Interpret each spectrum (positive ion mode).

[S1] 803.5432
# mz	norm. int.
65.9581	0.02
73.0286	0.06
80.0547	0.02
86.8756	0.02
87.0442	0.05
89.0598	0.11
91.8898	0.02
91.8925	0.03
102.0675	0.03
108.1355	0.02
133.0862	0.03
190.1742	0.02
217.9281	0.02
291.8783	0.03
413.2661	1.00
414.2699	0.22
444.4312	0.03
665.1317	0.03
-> Best ion formula, uncertain: C48H76NaO8+. Eluted at 283 s.
Annotated peaks: m/z 73.0286 C3H5O2+; m/z 87.0442 C4H7O2+; m/z 413.2661 C24H38NaO4+

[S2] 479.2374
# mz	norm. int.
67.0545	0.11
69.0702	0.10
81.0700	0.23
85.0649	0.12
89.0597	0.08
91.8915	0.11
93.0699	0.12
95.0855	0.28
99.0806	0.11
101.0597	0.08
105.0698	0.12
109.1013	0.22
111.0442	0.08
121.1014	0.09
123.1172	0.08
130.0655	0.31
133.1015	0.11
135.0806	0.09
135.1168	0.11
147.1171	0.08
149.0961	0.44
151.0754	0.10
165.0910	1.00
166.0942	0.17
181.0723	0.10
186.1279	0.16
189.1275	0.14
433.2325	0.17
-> Ranked ion formulas (unconfirmed): C24H35N2O8+ (score 0.35, explains 88%). Mass differences fit CH2O2 to 433.2325. Fragments with one fitting formula: 149.0961 C10H13O+, 147.1171 C11H15+, 135.1168 C10H15+, 135.0806 C9H11O+, 133.1015 C10H13+, 130.0655 C9H8N+, 123.1172 C9H15+, 121.1014 C9H13+, 111.0442 C6H7O2+, 109.1013 C8H13+, 105.0698 C8H9+, 101.0597 C5H9O2+, 99.0806 C6H11O+, 95.0855 C7H11+, 93.0699 C7H9+, 89.0597 C4H9O2+, 85.0649 C5H9O+, 81.0700 C6H9+, 69.0702 C5H9+, 67.0545 C5H7+. Often a marker: 130.0655 (indole methylene); isomers are possible. Eluted at 288 s.

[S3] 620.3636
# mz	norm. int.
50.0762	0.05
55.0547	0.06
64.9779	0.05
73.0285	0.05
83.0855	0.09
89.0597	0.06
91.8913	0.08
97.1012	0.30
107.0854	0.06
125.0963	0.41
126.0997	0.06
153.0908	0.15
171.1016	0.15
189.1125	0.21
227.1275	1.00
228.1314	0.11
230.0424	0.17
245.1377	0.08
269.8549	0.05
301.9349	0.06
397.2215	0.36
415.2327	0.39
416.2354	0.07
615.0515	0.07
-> Best ion formula, uncertain: C30H54NO12+. Eluted at 289 s.
Annotated peaks: m/z 55.0547 C4H7+; m/z 73.0285 C3H5O2+; m/z 83.0855 C6H11+; m/z 89.0597 C4H9O2+; m/z 97.1012 C7H13+; m/z 107.0854 C8H11+; m/z 125.0963 C8H13O+; m/z 153.0908 C9H13O2+; m/z 171.1016 C9H15O3+; m/z 189.1125 C9H17O4+; m/z 227.1275 C12H19O4+; m/z 230.0424 C9H10O7+•; m/z 245.1377 C12H21O5+; m/z 397.2215 C21H33O7+; m/z 415.2327 C21H35O8+

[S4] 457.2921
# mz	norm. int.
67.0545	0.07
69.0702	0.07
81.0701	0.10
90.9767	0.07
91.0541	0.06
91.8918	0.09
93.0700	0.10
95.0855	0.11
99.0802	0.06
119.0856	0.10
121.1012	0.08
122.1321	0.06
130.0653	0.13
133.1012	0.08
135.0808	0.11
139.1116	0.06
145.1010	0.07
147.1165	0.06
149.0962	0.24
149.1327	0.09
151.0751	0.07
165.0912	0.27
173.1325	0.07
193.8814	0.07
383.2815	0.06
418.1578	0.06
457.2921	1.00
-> Fragments with one fitting formula: 173.1325 C13H17+, 149.1327 C11H17+, 149.0962 C10H13O+, 147.1165 C11H15+, 145.1010 C11H13+, 135.0808 C9H11O+, 133.1012 C10H13+, 130.0653 C9H8N+, 121.1012 C9H13+, 119.0856 C9H11+, 95.0855 C7H11+, 93.0700 C7H9+, 91.0541 C7H7+, 81.0701 C6H9+, 69.0702 C5H9+, 67.0545 C5H7+. Often a marker: 130.0653 (indole methylene), 91.0541 (benzyl or tropylium); isomers are possible. Eluted at 291 s.

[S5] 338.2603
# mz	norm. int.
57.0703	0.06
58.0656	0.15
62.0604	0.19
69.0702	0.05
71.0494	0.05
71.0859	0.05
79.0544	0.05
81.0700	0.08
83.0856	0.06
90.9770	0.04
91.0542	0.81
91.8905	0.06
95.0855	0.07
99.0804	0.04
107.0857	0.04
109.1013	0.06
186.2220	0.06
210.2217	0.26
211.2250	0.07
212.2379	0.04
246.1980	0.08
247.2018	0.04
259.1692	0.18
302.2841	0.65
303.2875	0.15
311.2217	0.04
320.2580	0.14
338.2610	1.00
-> Mass differences fit HCl to 302.2841. Fragments with one fitting formula: 109.1013 C8H13+, 107.0857 C8H11+, 95.0855 C7H11+, 91.0542 C7H7+, 83.0856 C6H11+, 81.0700 C6H9+, 79.0544 C6H7+, 71.0859 C5H11+, 71.0494 C4H7O+, 69.0702 C5H9+, 62.0604 C2H8NO+, 58.0656 C3H8N+, 57.0703 C4H9+. Often a marker: 91.0542 (benzyl or tropylium); isomers are possible. Eluted at 294 s.

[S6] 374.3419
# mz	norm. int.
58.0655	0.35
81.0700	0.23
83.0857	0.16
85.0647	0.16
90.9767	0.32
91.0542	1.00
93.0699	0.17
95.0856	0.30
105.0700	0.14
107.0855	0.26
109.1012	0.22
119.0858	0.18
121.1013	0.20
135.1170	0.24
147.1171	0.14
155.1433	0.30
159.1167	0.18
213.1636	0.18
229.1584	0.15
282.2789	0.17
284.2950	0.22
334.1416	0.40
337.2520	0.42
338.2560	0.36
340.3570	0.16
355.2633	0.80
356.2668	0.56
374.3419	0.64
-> Best ion formula, uncertain: C25H44NO+. Eluted at 300 s.
Annotated peaks: m/z 58.0655 C3H8N+; m/z 81.0700 C6H9+; m/z 83.0857 C6H11+; m/z 85.0647 C5H9O+; m/z 91.0542 C7H7+; m/z 93.0699 C7H9+; m/z 95.0856 C7H11+; m/z 105.0700 C8H9+; m/z 107.0855 C8H11+; m/z 109.1012 C8H13+; m/z 119.0858 C9H11+; m/z 121.1013 C9H13+; m/z 135.1170 C10H15+; m/z 147.1171 C11H15+; m/z 155.1433 C10H19O+; m/z 159.1167 C12H15+; m/z 282.2789 C18H36NO+ (C7H8 lost); m/z 284.2950 C18H38NO+ (C7H6 lost); m/z 374.3419 precursor

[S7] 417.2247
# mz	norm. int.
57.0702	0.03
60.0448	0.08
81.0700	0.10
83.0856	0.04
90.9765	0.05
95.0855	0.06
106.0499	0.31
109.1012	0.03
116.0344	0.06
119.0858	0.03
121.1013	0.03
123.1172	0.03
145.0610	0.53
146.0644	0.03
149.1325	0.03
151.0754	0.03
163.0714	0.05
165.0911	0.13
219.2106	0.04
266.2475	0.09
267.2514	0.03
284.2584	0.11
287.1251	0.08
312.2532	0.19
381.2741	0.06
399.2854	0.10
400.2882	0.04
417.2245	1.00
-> Best ion formula, uncertain: C22H34NaO6+. The call may need more than this one scan. Eluted at 307 s.

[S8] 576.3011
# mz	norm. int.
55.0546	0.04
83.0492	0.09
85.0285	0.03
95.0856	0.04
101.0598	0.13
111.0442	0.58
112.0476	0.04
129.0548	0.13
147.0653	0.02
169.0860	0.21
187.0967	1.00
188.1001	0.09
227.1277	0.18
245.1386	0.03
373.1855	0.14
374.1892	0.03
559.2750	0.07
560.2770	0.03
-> C27H46NO12+; most likely C27H42O12 as [M+NH4]+. No structure assigned. Eluted at 309 s.
Annotated peaks: m/z 83.0492 C5H7O+; m/z 101.0598 C5H9O2+; m/z 111.0442 C6H7O2+; m/z 129.0548 C6H9O3+; m/z 169.0860 C9H13O3+; m/z 187.0967 C9H15O4+; m/z 227.1277 C12H19O4+; m/z 373.1855 C18H29O8+; m/z 559.2750 C27H43O12+ (NH3 lost)

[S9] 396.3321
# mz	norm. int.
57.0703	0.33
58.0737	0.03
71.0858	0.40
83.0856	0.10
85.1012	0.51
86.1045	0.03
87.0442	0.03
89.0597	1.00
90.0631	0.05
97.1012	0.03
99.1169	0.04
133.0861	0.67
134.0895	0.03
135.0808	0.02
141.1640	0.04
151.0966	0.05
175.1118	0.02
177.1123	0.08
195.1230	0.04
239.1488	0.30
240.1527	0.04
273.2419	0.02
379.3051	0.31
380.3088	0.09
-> [M+NH4]+ of C20H42O6; a weak lead is 2-[2-[2-[2-(2-decoxyethoxy)ethoxy]ethoxy]ethoxy]ethanol, CCCCCCCCCCOCCOCCOCCOCCOCCO or something close to it. Class: Organooxygen compounds. Eluted at 311 s.
Annotated peaks: m/z 57.0703 C4H9+; m/z 71.0858 C5H11+; m/z 83.0856 C6H11+; m/z 85.1012 C6H13+; m/z 89.0597 C4H9O2+; m/z 99.1169 C7H15+; m/z 133.0861 C6H13O3+; m/z 151.0966 C6H15O4+; m/z 177.1123 C8H17O4+; m/z 239.1488 C10H23O6+ (C10H23N lost); m/z 379.3051 C20H43O6+ (NH3 lost)
Candidates for C20H42O6 [M+NH4]+, with the chance of each: 2-[2-[2-[2-(2-decoxyethoxy)ethoxy]ethoxy]ethoxy]ethanol, CCCCCCCCCCOCCOCCOCCOCCOCCO (0.52); CCCCC(C)CCCCOCCOCCOCCOCCOCCO (0.06); CCCCCCC(C)CCOCCOCCOCCOCCOCCO (0.05); CC(C)CCCCCCCOCCOCCOCCOCCOCCO (0.04); CCCCCC(C)CCCOCCOCCOCCOCCOCCO (0.04); none of these (0.29)

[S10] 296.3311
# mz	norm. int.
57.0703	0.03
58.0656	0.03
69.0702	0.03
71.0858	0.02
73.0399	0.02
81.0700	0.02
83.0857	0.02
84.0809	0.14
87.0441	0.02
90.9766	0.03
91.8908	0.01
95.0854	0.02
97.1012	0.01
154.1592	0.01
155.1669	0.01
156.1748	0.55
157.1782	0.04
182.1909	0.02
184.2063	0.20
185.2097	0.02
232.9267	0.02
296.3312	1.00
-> C20H42N+; most likely C20H42N as [M]+. No structure assigned. Eluted at 317 s.
Annotated peaks: m/z 57.0703 C4H9+; m/z 58.0656 C3H8N+; m/z 69.0702 C5H9+; m/z 84.0809 C5H10N+; m/z 156.1748 C10H22N+ (C10H20 lost); m/z 184.2063 C12H26N+ (C8H16 lost); m/z 296.3312 precursor

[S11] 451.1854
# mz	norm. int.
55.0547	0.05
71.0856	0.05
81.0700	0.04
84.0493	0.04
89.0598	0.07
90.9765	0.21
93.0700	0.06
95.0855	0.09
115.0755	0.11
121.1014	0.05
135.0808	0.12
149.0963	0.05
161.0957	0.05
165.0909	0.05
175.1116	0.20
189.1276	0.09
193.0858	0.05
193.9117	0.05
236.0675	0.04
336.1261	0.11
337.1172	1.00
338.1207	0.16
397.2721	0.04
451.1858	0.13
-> Fragments with one fitting formula: 149.0963 C10H13O+, 135.0808 C9H11O+, 121.1014 C9H13+, 115.0755 C6H11O2+, 95.0855 C7H11+, 93.0700 C7H9+, 89.0598 C4H9O2+, 55.0547 C4H7+. Eluted at 319 s.

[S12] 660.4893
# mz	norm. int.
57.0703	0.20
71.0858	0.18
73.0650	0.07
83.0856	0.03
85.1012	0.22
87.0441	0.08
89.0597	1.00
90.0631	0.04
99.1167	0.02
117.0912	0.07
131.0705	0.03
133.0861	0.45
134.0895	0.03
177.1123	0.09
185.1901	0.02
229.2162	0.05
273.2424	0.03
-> [M+NH4]+ of C32H66O12; a weak lead is CCCCCCCCCCOCCOCCOCCOCCOCCOCCOCCOCCOCCOCCOCCO or something close to it. Class: Organooxygen compounds. Eluted at 319 s.
Annotated peaks: m/z 57.0703 C4H9+; m/z 71.0858 C5H11+; m/z 73.0650 C4H9O+; m/z 85.1012 C6H13+; m/z 87.0441 C4H7O2+; m/z 89.0597 C4H9O2+; m/z 117.0912 C6H13O2+; m/z 133.0861 C6H13O3+; m/z 177.1123 C8H17O4+; m/z 229.2162 C14H29O2+
Candidates for C32H66O12 [M+NH4]+, with the chance of each: CCCCCCCCCCOCCOCCOCCOCCOCCOCCOCCOCCOCCOCCOCCO (0.61); none of these (0.39)

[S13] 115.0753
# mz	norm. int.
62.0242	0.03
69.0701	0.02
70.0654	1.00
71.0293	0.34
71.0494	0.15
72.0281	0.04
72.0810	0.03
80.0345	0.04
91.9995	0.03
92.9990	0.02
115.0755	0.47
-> Fragments with one fitting formula: 71.0494 C4H7O+, 70.0654 C4H8N+. Often a marker: 70.0654 (proline immonium); isomers are possible. Eluted at 320 s.

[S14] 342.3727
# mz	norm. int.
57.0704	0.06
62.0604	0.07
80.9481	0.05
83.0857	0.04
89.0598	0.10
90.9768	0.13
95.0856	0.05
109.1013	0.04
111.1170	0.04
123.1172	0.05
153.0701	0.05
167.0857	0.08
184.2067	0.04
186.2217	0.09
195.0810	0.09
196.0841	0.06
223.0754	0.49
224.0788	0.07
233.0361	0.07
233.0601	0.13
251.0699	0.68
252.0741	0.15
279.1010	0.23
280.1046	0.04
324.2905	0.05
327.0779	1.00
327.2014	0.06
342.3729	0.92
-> Fragments with one fitting formula: 123.1172 C9H15+, 89.0598 C4H9O2+, 62.0604 C2H8NO+, 57.0704 C4H9+. Eluted at 323 s.

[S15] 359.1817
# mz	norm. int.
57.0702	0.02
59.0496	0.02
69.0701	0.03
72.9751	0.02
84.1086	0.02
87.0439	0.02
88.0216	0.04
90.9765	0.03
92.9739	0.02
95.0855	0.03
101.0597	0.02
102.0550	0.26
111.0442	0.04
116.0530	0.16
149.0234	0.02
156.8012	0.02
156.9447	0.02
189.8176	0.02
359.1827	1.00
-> Fragments with one fitting formula: 111.0442 C6H7O2+, 102.0550 C4H8NO2+, 101.0597 C5H9O2+, 95.0855 C7H11+, 87.0439 C4H7O2+, 69.0701 C5H9+, 59.0496 C3H7O+, 57.0702 C4H9+. Eluted at 325 s.

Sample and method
Sample origin: Homo sapiens
Acquired on: Q Exactive
Preparation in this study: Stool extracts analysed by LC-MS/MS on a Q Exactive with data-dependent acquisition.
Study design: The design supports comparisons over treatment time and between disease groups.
This injection: clinical group: inflammatory bowel disease; material: feces; time: week 6
Dataset: Untargeted Metabolomics Samples UCSD
